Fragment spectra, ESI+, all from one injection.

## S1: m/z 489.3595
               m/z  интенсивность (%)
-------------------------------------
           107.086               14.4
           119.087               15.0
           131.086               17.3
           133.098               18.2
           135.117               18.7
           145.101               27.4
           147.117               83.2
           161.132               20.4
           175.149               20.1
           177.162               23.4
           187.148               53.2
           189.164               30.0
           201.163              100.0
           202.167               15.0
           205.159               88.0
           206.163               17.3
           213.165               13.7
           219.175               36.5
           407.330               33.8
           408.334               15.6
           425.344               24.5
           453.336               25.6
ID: Composition C30H49O5+; not identified further. (p = 1.00). RT = 5.0 min.
Fragment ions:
  453.336 = C30H45O3+
  407.330 = C29H43O+
  219.175 = C15H23O+
  213.165 = C16H21+
  205.159 = C14H21O+
  189.164 = C14H21+
  187.148 = C14H19+
  175.149 = C13H19+
  161.132 = C12H17+
  147.117 = C11H15+
  145.101 = C11H13+
  135.117 = C10H15+
  131.086 = C10H11+
  119.087 = C9H11+
  107.086 = C8H11+

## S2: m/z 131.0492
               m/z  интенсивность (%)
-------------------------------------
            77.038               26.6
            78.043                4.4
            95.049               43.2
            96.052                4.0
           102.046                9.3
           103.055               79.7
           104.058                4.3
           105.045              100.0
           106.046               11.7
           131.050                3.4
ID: Composition C9H7O+; not identified further. RT = 3.8 min

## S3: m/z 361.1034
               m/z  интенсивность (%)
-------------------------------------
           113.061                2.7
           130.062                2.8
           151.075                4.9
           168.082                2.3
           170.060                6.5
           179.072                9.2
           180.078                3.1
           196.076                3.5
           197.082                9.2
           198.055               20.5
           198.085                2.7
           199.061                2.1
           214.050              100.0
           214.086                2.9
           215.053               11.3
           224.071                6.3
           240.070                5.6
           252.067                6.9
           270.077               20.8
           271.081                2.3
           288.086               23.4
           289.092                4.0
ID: Ion formula probably C17H17N2O7+. (p = 0.81). RT = 4.3 min.
Fragment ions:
  288.086 = C15H14NO5+
  224.071 = C14H10NO2+
  214.050 = C12H8NO3+
  198.055 = C12H8NO2+
  197.082 = C10H13O4+
  170.060 = C11H8NO+
  151.075 = C9H11O2+

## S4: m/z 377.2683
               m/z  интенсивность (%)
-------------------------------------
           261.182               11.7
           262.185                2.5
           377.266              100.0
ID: Ion formula probably C21H38NaO4+. A better scan would help confirm this. (p = 0.90). RT = 7.1 min.
Fragment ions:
  377.266 = C21H38NaO4+ precursor
  261.182 = C15H26NaO2+

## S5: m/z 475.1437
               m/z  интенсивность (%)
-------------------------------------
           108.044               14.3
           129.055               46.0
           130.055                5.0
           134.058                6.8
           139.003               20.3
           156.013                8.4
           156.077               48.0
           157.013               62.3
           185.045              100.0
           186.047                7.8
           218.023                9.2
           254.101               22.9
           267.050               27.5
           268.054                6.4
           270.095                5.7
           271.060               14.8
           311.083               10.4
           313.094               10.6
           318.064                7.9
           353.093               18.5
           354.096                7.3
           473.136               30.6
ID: Low-mass fragments fit 156.077 C6H10N3O2+, 129.055 C6H9O3+, 108.044 C6H6NO+. No formula scored well. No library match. RT = 3.7 min

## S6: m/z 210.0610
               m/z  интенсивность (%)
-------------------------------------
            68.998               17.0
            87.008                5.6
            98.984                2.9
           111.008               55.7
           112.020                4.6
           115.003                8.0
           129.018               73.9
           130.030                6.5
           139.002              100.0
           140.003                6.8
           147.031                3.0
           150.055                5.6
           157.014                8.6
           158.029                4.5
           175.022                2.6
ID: [M+NH4]+ of C6H8O7, probably Citric acid, O=C(O)CC(O)(CC(=O)O)C(=O)O. (p = 0.78). RT = 0.4 min.
Ranked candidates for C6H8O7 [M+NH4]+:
  Citric acid, O=C(O)CC(O)(CC(=O)O)C(=O)O, p=0.78
  other, p=0.22
Fragment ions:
  157.014 = C6H5O5+
  129.018 = C5H5O4+
  115.003 = C4H3O4+
  111.008 = C5H3O3+
  87.008 = C3H3O3+
  68.998 = C3HO2+

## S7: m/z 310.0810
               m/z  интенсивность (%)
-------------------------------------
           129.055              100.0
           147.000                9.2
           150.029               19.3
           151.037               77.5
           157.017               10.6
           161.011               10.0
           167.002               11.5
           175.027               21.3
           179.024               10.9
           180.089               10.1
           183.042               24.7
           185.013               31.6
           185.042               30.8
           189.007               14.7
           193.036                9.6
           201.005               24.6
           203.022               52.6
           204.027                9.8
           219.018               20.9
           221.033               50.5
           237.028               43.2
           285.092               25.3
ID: Precursor loses C3H9NO2 to 219.018. Low-mass fragments fit 129.055 C6H9O3+. No formula scored well. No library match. RT = 0.7 min

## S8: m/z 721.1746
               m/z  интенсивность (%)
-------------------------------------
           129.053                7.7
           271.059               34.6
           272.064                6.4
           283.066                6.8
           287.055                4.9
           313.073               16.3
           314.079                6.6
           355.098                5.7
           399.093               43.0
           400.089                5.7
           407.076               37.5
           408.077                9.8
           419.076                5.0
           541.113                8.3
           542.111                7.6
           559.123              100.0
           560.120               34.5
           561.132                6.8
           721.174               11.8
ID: Tentatively Catechin(4alpha->8)pelargonidin 3-O-beta-glucopyranoside, OCC1OC(Oc2cc3c(O)cc(O)c(C4c5c(O)cc(O)cc5OC(c5ccc(O)c(O)c5)C4O)c3[o+]c2-c2ccc(O)cc2)C(O)C(O)C1O or a related isomer (C36H33O16, [M]+). (p = 0.51). RT = 2.5 min.
Ranked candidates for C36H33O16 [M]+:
  Catechin(4alpha->8)pelargonidin 3-O-beta-glucopyranoside, OCC1OC(Oc2cc3c(O)cc(O)c(C4c5c(O)cc(O)cc5OC(c5ccc(O)c(O)c5)C4O)c3[o+]c2-c2ccc(O)cc2)C(O)C(O)C1O, p=0.33
  OCC1OC(Oc2c(-c3ccc(O)cc3)[o+]c3cc(O)cc(O)c3c2-c2c(O)cc(O)c3c2OC(c2ccc(O)c(O)c2)C(O)C3)C(O)C(O)C1O, p=0.09
  OCC1OC(Oc2cc3c(O)cc(O)c(C4c5c(O)cc(O)cc5OC(c5ccc(O)cc5)C4O)c3[o+]c2-c2ccc(O)c(O)c2)C(O)C(O)C1O, p=0.09
  other, p=0.49
Fragment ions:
  721.174 = C36H33O16+ precursor
  559.123 = C30H23O11+
  541.113 = C30H21O10+
  419.076 = C23H15O8+
  407.076 = C22H15O8+
  399.093 = C17H19O11+
  355.098 = C23H15O4+
  287.055 = C15H11O6+
  283.066 = C9H15O10+

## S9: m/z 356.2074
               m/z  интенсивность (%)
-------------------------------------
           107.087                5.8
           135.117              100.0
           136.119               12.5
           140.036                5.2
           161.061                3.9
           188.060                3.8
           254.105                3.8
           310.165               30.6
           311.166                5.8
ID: C18H30NO6+; most likely C18H29NO6 as [M+H]+. No structure assigned. A better scan would help confirm this. (p = 0.72). RT = 4.0 min.
Fragment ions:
  310.165 = C16H24NO5+
  135.117 = C10H15+

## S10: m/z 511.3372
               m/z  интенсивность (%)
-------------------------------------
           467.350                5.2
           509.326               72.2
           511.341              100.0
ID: Ion formula probably C30H48NaO5+. A better scan would help confirm this. RT = 6.1 min

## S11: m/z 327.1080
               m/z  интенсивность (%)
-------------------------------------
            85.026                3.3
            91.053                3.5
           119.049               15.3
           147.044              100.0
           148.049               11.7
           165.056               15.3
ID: Likely Coumaroyl Hexoside, O=C(C=Cc1ccc(O)cc1)OC1OC(CO)C(O)C(O)C1O or a close isomer (C15H18O8, [M+H]+). (p = 0.80). RT = 2.5 min.
Ranked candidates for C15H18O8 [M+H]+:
  Coumaroyl Hexoside, O=C(C=Cc1ccc(O)cc1)OC1OC(CO)C(O)C(O)C1O, p=0.22
  O=C(O)C=Cc1ccc(OC2OC(CO)C(O)C(O)C2O)cc1, p=0.07
  O=C(C=Cc1ccccc1O)OC1OC(CO)C(O)C(O)C1O, p=0.04
  O=C(C=Cc1ccc(O)cc1)OCC1OC(O)C(O)C(O)C1O, p=0.03
  O=c1ccc2c(o1)CC(OC1OC(CO)C(O)C(O)C1O)C=C2, p=0.03
  other, p=0.61
Fragment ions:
  147.044 = C9H7O2+
  119.049 = C8H7O+

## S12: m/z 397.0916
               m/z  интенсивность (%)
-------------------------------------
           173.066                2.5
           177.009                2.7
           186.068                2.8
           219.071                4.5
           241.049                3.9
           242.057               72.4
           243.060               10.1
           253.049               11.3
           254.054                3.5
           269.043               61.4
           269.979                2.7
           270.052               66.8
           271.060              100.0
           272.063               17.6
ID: Formula candidates: C13H21N2O10S+ 0.15. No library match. RT = 4.6 min

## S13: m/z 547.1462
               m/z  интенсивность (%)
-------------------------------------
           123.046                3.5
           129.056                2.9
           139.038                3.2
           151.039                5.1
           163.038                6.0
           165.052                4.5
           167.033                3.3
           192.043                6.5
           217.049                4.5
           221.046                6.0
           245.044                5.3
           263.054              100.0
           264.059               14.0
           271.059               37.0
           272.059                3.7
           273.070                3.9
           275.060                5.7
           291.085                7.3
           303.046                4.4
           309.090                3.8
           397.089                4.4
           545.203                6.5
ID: Ion formula probably C26H27O13+. (p = 0.58). RT = 4.1 min.
Fragment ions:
  271.059 = C15H11O5+
  263.054 = C13H11O6+
  245.044 = C13H9O5+
  217.049 = C12H9O4+
  163.038 = C9H7O3+
  151.039 = C8H7O3+

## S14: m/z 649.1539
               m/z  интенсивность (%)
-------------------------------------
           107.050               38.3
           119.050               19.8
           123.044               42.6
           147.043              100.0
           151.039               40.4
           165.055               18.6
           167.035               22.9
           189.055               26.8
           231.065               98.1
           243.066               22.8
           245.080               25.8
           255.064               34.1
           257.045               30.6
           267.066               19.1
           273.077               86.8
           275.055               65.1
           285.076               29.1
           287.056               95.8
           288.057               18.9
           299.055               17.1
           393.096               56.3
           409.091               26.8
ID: Low-mass fragments fit 123.044 C7H7O2+, 107.050 C7H7O+. No formula scored well. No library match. RT = 3.6 min

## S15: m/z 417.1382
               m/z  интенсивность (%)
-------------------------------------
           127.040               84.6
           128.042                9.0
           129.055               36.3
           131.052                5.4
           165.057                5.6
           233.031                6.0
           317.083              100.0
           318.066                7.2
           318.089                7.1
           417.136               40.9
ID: Low-mass fragments fit 129.055 C6H9O3+, 127.040 C6H7O3+. No formula scored well. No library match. RT = 1.5 min

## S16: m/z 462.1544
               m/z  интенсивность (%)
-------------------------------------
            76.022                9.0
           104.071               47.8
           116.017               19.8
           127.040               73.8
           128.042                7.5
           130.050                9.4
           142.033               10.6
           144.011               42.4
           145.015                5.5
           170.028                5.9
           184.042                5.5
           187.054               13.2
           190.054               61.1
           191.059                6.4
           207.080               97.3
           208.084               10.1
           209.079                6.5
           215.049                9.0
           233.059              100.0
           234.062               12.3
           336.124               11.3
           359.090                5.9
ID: Low-mass fragments fit 130.050 C5H8NO3+, 127.040 C6H7O3+, 104.071 C4H10NO2+. No formula scored well. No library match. RT = 2.6 min

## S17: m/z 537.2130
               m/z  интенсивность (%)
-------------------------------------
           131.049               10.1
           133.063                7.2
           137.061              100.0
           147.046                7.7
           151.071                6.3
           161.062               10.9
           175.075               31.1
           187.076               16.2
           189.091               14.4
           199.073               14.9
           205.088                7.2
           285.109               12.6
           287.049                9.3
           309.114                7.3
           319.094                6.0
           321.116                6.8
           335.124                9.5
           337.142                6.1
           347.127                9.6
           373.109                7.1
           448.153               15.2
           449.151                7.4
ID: No formula scored well. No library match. RT = 4.7 min

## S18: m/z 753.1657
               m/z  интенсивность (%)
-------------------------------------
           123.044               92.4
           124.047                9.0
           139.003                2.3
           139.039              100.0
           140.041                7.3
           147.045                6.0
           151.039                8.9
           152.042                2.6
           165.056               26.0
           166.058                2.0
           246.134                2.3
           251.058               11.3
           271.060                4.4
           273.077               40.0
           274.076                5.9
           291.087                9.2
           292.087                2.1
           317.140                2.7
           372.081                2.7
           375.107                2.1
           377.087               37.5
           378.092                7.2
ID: Ion formula probably C36H33O18+. (p = 0.80). RT = 3.6 min.
Fragment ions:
  377.087 = C18H17O9+
  291.087 = C15H15O6+
  273.077 = C15H13O5+
  271.060 = C15H11O5+
  165.056 = C9H9O3+
  151.039 = C8H7O3+
  139.039 = C7H7O3+
  123.044 = C7H7O2+

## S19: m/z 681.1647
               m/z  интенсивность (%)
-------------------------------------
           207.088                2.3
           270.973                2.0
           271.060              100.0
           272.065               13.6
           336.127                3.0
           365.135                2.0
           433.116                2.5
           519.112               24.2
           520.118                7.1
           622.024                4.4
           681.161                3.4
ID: Tentatively Pelargonidin 3-(6''-malonylglucoside)-5-glucoside, O=C(O)CC(=O)OCC1OC(Oc2cc3c(OC4OC(CO)C(O)C(O)C4O)cc(O)cc3[o+]c2-c2ccc(O)cc2)C(O)C(O)C1O or a related isomer (C30H33O18, [M]+). (p = 0.51). RT = 2.8 min.
Fragment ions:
  681.161 = C30H33O18+ precursor
  519.112 = C24H23O13+
  271.060 = C15H11O5+

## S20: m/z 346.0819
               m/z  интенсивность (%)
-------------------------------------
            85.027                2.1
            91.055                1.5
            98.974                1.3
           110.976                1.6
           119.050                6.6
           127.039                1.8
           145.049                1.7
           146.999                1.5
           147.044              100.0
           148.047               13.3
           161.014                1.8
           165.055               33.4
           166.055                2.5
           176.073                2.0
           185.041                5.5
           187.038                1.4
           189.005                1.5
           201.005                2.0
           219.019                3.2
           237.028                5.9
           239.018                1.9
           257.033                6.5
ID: No formula scored well. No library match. RT = 2.0 min

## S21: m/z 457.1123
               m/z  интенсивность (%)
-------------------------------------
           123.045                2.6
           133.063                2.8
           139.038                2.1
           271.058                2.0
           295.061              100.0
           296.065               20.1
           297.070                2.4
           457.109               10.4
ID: Precursor loses C6H10O5 to 295.061. Formula candidates: C22H16F3N4O4+ 0.14. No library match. RT = 3.5 min

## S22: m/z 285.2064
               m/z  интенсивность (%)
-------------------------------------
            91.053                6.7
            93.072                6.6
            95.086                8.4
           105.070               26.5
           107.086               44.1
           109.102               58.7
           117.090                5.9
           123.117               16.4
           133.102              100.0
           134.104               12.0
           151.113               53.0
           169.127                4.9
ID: C16H29O4+; most likely C16H28O4 as [M+H]+. No structure assigned. (p = 0.78). RT = 7.0 min.
Fragment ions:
  133.102 = C10H13+
  123.117 = C9H15+
  109.102 = C8H13+
  107.086 = C8H11+
  105.070 = C8H9+
  95.086 = C7H11+

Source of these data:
Source given for the study: food metagenome
MS platform: maXis
Method: dilution 1x
Material: strawberry
Project: GFOP - subsets - Qemistree
